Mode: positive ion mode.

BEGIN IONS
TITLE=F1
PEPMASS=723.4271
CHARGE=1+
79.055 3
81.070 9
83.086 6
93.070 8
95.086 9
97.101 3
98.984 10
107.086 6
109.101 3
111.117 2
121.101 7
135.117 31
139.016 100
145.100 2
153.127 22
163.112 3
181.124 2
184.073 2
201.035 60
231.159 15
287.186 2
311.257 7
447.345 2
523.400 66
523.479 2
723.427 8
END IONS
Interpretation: Fragments with one fitting formula: 153.127 C10H17O+, 135.117 C10H15+, 121.101 C9H13+, 107.086 C8H11+, 95.086 C7H11+, 93.070 C7H9+, 83.086 C6H11+, 81.070 C6H9+. Observed at 5.5 min.

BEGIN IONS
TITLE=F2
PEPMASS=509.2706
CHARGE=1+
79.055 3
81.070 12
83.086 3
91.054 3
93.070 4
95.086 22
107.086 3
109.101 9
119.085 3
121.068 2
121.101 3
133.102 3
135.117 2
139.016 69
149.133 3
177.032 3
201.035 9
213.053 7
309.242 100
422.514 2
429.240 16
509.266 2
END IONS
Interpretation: Fragments with one fitting formula: 109.101 C8H13+, 95.086 C7H11+, 81.070 C6H9+. Observed at 5.5 min.

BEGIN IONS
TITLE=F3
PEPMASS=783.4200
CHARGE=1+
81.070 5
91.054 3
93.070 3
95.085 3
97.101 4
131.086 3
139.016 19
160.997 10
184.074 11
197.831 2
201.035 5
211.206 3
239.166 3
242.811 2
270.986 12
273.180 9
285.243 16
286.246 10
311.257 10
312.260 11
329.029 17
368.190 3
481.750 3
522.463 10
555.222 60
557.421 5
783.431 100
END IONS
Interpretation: Fragments with one fitting formula: 97.101 C7H13+, 95.085 C7H11+, 93.070 C7H9+, 81.070 C6H9+. Observed at 5.6 min.

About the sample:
Acquired on: Q-Exactive
Run details: run type: blank
Project: Pseudonitzschia Metabolomes
